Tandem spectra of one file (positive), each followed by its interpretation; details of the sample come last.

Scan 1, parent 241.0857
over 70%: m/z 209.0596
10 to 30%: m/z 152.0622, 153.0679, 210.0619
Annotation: Likely Methyl 2-benzoylbenzoate, COC(=O)c1ccccc1C(=O)c1ccccc1 (C15H12O3, [M+H]+). Likely class: Benzene and substituted derivatives. Eluted at 217 s.
Ranked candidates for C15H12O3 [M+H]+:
Methyl 2-benzoylbenzoate, COC(=O)c1ccccc1C(=O)c1ccccc1 78%
none of these 22%
Peak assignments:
153.0679 = C12H9+ (C3H4O3 lost)
209.0596 = C14H9O2+ (CH4O lost)

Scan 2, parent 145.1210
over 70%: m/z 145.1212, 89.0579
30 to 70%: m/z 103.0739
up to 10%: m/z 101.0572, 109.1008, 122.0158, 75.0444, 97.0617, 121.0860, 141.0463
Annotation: Ion C8H17O2+, likely [M+H]+ of C8H16O2; structure open. Likely class: Fatty Acyls. This scan alone may not settle the call. Eluted at 209 s.
Ranked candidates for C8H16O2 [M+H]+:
octanoate, CCCCCCCC(=O)O 37%
6-Methylheptanoic acid, CC(C)CCCCC(=O)O 7%
Methyl heptanoate, CCCCCCC(=O)OC 4%
2-Methylheptanoic acid, CCCCCC(C)C(=O)O 3%
5-Methylheptanoic acid, CCC(C)CCCC(=O)O 3%
none of these 46%
Peak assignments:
75.0444 = C3H7O2+ (C5H10 lost)
103.0739 = C5H11O2+ (C3H6 lost)
109.1008 = C8H13+ (2 H2O lost)
145.1212 = C8H17O2+ (precursor)

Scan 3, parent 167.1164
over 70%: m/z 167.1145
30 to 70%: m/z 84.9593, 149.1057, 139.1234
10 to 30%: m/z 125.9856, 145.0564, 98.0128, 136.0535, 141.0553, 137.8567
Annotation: Neutral losses: H2O to 149.1057. Low-mass fragments fit 139.1234 C8H15N2+. Eluted at 243 s.

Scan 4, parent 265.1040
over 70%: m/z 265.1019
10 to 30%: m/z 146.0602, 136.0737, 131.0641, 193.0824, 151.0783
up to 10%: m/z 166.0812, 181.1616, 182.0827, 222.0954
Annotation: Best ion formula, uncertain: C12H18NaO5+. This ion alone may not settle the call. Eluted at 205 s.

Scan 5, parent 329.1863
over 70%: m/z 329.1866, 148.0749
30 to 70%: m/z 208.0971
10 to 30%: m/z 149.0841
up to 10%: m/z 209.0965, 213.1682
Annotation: Best ion formula, uncertain: C19H25N2O3+. Eluted at 212 s.
Peak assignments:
148.0749 = C9H10NO+
208.0971 = C11H14NO3+
209.0965 = C15H13O+
329.1866 = C19H25N2O3+ (precursor)

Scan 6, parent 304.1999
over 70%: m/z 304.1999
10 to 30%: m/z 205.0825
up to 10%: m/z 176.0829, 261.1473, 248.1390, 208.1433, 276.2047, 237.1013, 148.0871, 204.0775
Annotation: Best ion formula, uncertain: C17H26N3O2+. This scan alone may not settle the call. Eluted at 209 s.
Peak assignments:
148.0871 = C8H10N3+
204.0775 = C10H10N3O2+
208.1433 = C11H18N3O+ (C6H8O lost)
248.1390 = C13H18N3O2+ (C4H8 lost)
276.2047 = C16H26N3O+ (CO lost)
304.1999 = C17H26N3O2+ (precursor)

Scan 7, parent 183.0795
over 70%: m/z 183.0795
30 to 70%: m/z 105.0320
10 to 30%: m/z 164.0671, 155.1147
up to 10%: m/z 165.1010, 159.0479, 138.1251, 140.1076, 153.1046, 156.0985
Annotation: Tentatively Benzophenone, O=C(c1ccccc1)c1ccccc1 (C13H10O, [M+H]+). This scan alone may not settle the call. Eluted at 229 s.
Ranked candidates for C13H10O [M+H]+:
Benzophenone, O=C(c1ccccc1)c1ccccc1 53%
none of these 47%
Peak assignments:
105.0320 = C7H5O+ (C6H6 lost)
183.0795 = C13H11O+ (precursor)

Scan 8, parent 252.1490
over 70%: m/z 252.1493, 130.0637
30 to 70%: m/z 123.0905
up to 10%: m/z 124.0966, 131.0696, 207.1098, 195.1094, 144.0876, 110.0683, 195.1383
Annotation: Ion C16H18N3+, likely [M+H]+ of C16H17N3; structure open. Likely class: Indoles and derivatives. This scan alone may not settle the call. Eluted at 202 s.
Peak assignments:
123.0905 = C7H11N2+
130.0637 = C9H8N+
252.1493 = C16H18N3+ (precursor)

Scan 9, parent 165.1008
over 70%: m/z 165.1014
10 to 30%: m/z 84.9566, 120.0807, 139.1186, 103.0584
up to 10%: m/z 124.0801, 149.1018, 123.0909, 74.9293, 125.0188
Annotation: Best ion formula, uncertain: C9H13N2O+. This scan alone may not settle the call. Eluted at 233 s.

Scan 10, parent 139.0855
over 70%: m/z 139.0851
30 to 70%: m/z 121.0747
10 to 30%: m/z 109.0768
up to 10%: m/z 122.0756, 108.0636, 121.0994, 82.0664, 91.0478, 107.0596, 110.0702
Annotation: Ion C7H11N2O+, likely [M+H]+ of C7H10N2O; structure open. Eluted at 201 s.
Peak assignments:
82.0664 = C5H8N+ (C2H3NO lost)
107.0596 = C6H7N2+ (CH4O lost)
109.0768 = C6H9N2+ (CH2O lost)
121.0747 = C7H9N2+ (H2O lost)
139.0851 = C7H11N2O+ (precursor)

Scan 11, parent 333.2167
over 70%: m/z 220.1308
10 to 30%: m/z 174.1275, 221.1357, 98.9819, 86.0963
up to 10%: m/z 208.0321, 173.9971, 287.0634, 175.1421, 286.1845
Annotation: Ion C19H29N2O3+, likely [M+H]+ of C19H28N2O3; structure open. This scan alone may not settle the call. Eluted at 221 s.
Peak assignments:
86.0963 = C5H12N+
174.1275 = C12H16N+
175.1421 = C8H19N2O2+
220.1308 = C13H18NO2+

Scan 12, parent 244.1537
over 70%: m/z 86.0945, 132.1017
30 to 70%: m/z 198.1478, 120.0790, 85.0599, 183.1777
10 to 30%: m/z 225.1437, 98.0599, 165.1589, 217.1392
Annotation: Best ion formula, uncertain: C12H22NO4+. Much of the strong signal is not assigned to this ion. Eluted at 203 s.

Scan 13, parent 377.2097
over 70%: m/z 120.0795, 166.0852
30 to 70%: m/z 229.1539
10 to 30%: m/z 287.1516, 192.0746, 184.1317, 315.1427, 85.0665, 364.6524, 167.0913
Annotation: No annotation. Eluted at 216 s.

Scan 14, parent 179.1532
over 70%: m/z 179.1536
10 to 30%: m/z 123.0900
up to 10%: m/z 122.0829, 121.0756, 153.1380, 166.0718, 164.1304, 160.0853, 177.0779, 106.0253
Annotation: Ion C11H19N2+, likely [M+H]+ of C11H18N2; structure open. Eluted at 218 s.
Ranked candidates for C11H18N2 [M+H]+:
Cc1cnc(C)c(CCC(C)C)n1 38%
3,5-dimethyl-2-(3-methylbutyl)pyrazine, Cc1cnc(CCC(C)C)c(C)n1 7%
none of these 55%
Peak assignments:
121.0756 = C7H9N2+ (C4H10 lost)
123.0900 = C7H11N2+ (C4H8 lost)
153.1380 = C9H17N2+ (C2H2 lost)
179.1536 = C11H19N2+ (precursor)

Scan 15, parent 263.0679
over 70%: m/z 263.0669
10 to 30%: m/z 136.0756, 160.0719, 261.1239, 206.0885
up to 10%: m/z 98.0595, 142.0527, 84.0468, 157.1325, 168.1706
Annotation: The ion is C15H12NaO3+. This ion alone may not settle the call. Eluted at 216 s.

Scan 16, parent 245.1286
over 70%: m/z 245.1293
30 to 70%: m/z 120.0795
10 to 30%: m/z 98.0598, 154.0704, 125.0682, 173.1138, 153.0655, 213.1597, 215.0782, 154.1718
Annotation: Tentatively cyclo(L-Phe-D-Pro), O=C1NC(Cc2ccccc2)C(=O)N2CCCC12 or a related isomer (C14H16N2O2, [M+H]+). Eluted at 225 s.

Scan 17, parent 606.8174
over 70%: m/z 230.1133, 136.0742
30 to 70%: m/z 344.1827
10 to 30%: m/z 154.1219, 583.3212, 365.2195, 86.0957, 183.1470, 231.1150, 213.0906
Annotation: Low-mass fragments fit 86.0957 C5H12N+. Possible markers: 86.0957 (leucine or isoleucine immonium). Eluted at 204 s.

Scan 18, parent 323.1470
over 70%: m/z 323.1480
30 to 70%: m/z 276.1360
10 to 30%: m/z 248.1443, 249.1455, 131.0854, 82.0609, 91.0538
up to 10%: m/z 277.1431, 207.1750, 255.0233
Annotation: Neutral losses: C2H2O3 to 249.1455. Low-mass fragments fit 131.0854 C10H11+. Eluted at 220 s.

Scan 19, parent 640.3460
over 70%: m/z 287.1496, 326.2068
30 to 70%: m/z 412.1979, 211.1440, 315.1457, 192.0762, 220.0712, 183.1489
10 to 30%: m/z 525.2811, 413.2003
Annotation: Ion C32H46N7O7+, likely [M+H]+ of C32H45N7O7; structure open. Eluted at 198 s.
Peak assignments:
183.1489 = C10H19N2O+
192.0762 = C9H10N3O2+
211.1440 = C11H19N2O2+
220.0712 = C10H10N3O3+
412.1979 = C21H26N5O4+

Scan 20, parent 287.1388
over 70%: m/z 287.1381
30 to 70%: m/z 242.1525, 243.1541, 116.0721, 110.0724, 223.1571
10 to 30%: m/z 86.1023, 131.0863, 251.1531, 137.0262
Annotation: Best ion formula, uncertain: C16H19N2O3+. This scan alone may not settle the call. Much of the strong signal is not assigned to this ion. Eluted at 217 s.

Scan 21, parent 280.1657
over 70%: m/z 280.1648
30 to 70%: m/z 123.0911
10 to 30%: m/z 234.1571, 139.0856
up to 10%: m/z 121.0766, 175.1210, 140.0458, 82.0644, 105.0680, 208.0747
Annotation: Ion C14H22N3O3+, likely [M+H]+ of C14H21N3O3; structure open. Eluted at 195 s.
Peak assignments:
82.0644 = C5H8N+
105.0680 = C8H9+
121.0766 = C7H9N2+
123.0911 = C7H11N2+
139.0856 = C7H11N2O+
140.0458 = C5H6N3O2+
175.1210 = C11H15N2+
234.1571 = C13H20N3O+ (CH2O2 lost)
280.1648 = C14H22N3O3+ (precursor)

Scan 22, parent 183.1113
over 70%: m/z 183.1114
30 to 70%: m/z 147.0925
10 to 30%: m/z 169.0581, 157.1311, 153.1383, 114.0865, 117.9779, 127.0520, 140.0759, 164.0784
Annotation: Best ion formula, uncertain: C9H15N2O2+. This scan alone may not settle the call. Eluted at 256 s.

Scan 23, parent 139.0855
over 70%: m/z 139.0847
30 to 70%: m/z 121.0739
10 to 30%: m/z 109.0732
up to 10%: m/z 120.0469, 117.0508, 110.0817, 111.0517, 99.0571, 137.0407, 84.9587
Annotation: The ion is C7H11N2O+. This scan alone may not settle the call. Eluted at 239 s.

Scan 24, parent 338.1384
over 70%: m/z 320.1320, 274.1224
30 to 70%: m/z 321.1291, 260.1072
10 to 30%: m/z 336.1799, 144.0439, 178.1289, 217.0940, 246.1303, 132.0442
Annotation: Best ion formula, uncertain: C20H20NO4+. Eluted at 199 s.

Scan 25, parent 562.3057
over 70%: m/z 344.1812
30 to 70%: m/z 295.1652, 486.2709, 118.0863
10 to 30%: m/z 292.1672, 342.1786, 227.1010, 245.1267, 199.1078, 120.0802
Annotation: Low-mass fragments fit 118.0863 C5H12NO2+. Eluted at 211 s.

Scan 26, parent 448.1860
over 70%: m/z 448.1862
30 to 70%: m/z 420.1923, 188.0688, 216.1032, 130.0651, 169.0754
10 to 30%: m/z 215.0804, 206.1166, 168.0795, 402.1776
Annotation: Best ion formula, uncertain: C25H26N3O5+. This scan alone may not settle the call. Eluted at 201 s.
Peak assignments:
130.0651 = C9H8N+
168.0795 = C12H10N+
169.0754 = C11H9N2+
188.0688 = C11H10NO2+
206.1166 = C12H16NO2+
215.0804 = C12H11N2O2+
216.1032 = C13H14NO2+
402.1776 = C24H24N3O3+ (CH2O2 lost)
420.1923 = C24H26N3O4+ (CO lost)
448.1862 = C25H26N3O5+ (precursor)

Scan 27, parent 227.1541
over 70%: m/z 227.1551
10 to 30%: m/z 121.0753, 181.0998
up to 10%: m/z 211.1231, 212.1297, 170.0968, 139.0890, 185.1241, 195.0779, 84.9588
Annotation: Ion C15H19N2+, likely [M+H]+ of C15H18N2; structure open. Eluted at 232 s.
Peak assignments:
121.0753 = C7H9N2+
170.0968 = C12H12N+ (C3H7N lost)
181.0998 = C14H13+ (CH6N2 lost)
211.1231 = C14H15N2+ (CH4 lost)
227.1551 = C15H19N2+ (precursor)

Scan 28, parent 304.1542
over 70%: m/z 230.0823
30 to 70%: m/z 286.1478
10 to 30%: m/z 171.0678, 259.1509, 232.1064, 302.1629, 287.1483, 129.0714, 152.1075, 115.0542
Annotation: Best ion formula, uncertain: C17H22NO4+. Eluted at 200 s.
Ranked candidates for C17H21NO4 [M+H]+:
Hydromorphinol, CN1CCC23c4c5ccc(O)c4OC2C(O)CCC3(O)C1C5 20%
none of these 80%
Peak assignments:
115.0542 = C9H7+
152.1075 = C9H14NO+
230.0823 = C13H12NO3+ (C4H10O lost)

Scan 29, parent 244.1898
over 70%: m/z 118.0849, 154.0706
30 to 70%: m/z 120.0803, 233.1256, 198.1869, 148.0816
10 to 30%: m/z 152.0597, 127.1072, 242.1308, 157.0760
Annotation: Best ion formula, uncertain: C13H26NO3+. Much of the strong signal is not assigned to this ion. Eluted at 210 s.

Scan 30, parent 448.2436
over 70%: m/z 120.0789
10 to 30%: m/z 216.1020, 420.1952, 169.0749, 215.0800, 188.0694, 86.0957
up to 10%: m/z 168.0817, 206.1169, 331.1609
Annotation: Low-mass fragments fit 86.0957 C5H12N+. Eluted at 197 s.

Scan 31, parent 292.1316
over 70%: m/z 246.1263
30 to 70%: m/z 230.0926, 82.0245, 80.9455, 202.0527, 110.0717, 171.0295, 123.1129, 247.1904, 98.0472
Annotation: Neutral losses: CH2O2 to 246.1263. Eluted at 245 s.

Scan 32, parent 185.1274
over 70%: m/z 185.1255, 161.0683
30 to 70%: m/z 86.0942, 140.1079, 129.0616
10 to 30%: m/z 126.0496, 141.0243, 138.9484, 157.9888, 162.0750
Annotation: Low-mass fragments fit 140.1079 C8H14NO+. Eluted at 225 s.

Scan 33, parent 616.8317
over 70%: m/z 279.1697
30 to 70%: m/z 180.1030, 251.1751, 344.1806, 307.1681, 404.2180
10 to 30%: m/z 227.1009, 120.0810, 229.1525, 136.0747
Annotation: Low-mass fragments fit 120.0810 C8H10N+. Possible markers: 120.0810 (phenylalanine immonium). Eluted at 201 s.

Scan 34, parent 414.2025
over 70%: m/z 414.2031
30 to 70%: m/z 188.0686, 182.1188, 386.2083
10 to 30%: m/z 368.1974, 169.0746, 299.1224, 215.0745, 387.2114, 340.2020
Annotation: Best ion formula, uncertain: C22H28N3O5+. Eluted at 196 s.
Peak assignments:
169.0746 = C11H9N2+
182.1188 = C10H16NO2+
188.0686 = C11H10NO2+
340.2020 = C20H26N3O2+ (C2H2O3 lost)
368.1974 = C21H26N3O3+ (CH2O2 lost)
386.2083 = C21H28N3O4+ (CO lost)
414.2031 = C22H28N3O5+ (precursor)

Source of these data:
Species: Enterococcus faecalis
Instrument: maXis 4G
Study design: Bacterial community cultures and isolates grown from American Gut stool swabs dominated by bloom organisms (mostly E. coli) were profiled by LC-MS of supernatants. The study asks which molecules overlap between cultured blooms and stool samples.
Medium: tryptic soy broth
Material: culture supernatant
Extract: solid-phase extraction, methanol eluate
Data set: AMG Bloom Attack
Repository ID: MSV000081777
